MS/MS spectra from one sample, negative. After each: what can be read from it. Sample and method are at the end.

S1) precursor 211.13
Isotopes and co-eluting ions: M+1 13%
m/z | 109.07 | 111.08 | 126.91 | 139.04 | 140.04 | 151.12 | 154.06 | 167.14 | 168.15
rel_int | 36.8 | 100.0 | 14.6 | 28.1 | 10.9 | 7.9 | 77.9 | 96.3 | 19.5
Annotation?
C12H19O3-; most likely C12H20O3 as [M-H]-. No structure assigned. This scan alone may not settle the call. (p = 0.79). RT 6.8 min.

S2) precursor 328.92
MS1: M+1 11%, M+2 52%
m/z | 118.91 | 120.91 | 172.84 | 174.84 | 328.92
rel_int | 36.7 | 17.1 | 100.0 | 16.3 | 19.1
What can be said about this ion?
Likely inorganic or metal-containing ion. This scan alone may not settle the call. (p = 0.78). RT 6.6 min.

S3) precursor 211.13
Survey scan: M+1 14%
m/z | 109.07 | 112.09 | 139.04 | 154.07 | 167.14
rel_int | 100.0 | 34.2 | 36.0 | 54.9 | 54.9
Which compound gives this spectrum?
C12H19O3-; most likely C12H20O3 as [M-H]-. No structure assigned. This scan alone may not settle the call. (p = 0.92). RT 6.7 min.

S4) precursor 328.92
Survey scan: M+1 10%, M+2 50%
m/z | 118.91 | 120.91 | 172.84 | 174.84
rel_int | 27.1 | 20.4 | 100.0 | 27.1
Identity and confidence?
Likely inorganic or metal-containing ion. This scan alone may not settle the call. (p = 0.78). RT 6.6 min.

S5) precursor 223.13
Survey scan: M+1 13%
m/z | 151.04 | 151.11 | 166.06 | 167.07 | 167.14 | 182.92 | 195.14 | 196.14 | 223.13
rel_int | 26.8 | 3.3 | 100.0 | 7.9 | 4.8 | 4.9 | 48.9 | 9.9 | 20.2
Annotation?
Best ion formula, uncertain: C13H19O3-. This scan alone may not settle the call. (p = 0.87). RT 6.5 min.

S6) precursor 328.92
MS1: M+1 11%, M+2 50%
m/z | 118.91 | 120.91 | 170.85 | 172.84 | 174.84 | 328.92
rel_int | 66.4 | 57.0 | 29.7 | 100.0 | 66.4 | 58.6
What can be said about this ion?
Likely inorganic or metal-containing ion. This scan alone may not settle the call. (p = 0.78). RT 6.5 min.

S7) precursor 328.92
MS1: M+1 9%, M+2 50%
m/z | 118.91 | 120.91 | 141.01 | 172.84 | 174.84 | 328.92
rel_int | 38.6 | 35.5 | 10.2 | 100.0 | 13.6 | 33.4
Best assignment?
Likely inorganic or metal-containing ion. This scan alone may not settle the call. (p = 0.78). RT 6.5 min.

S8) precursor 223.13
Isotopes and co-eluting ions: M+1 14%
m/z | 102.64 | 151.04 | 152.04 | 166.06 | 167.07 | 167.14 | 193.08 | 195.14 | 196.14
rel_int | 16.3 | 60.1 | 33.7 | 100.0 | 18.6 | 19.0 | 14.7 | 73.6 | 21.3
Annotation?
Ion formula C13H19O3-; adduct and structure open. This scan alone may not settle the call. RT 6.4 min.

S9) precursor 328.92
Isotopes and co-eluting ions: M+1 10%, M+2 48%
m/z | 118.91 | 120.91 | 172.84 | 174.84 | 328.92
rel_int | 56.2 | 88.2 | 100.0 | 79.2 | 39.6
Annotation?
Likely inorganic or metal-containing ion. This scan alone may not settle the call. (p = 0.78). RT 6.6 min.

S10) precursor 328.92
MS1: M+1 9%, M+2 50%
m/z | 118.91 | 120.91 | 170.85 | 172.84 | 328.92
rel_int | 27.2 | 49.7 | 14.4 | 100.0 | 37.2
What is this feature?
Likely inorganic or metal-containing ion. This scan alone may not settle the call. (p = 0.78). RT 6.7 min.

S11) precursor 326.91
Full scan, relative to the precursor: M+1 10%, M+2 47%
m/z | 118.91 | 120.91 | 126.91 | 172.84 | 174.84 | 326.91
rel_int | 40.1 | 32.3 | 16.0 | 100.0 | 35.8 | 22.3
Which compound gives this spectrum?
Likely inorganic or metal-containing ion. This scan alone may not settle the call. (p = 0.78). RT 6.3 min.

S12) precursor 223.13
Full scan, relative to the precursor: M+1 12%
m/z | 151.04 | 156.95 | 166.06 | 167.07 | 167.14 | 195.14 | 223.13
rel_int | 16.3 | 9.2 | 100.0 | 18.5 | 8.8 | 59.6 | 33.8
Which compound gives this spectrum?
Best ion formula, uncertain: C13H19O3-. This scan alone may not settle the call. (p = 0.87). RT 6.5 min.

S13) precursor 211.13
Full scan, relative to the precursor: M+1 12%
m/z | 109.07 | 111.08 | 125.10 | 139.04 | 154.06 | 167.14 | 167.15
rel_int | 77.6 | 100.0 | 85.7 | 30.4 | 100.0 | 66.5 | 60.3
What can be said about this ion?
C12H19O3-; most likely C12H20O3 as [M-H]-. No structure assigned. This scan alone may not settle the call. (p = 0.78). RT 6.8 min.

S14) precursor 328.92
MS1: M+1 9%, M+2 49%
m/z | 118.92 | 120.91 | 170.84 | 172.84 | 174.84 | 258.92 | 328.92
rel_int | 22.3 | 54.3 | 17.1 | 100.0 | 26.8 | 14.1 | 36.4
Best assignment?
Likely inorganic or metal-containing ion. This scan alone may not settle the call. (p = 0.78). RT 6.6 min.

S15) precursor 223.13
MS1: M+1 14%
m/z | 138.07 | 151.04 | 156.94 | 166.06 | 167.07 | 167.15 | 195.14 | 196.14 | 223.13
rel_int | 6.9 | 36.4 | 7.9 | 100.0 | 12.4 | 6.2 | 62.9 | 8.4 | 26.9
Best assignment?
Best ion formula, uncertain: C13H19O3-. This scan alone may not settle the call. (p = 0.87). RT 6.4 min.

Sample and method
Organism or sample type: Asparagopsis taxiformis
MS platform: Bruker timsTOF
Study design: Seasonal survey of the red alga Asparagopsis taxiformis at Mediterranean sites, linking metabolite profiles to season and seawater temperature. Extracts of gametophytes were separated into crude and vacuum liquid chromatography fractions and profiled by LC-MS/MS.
Sample: sampling year: 2021; time: Summer; material: gametophyte thalli; chromatography: Reversed phase; Phenomenex Kinetex C18 (50 x 2.1mm,1.7um); fractiontype: D'
Dataset: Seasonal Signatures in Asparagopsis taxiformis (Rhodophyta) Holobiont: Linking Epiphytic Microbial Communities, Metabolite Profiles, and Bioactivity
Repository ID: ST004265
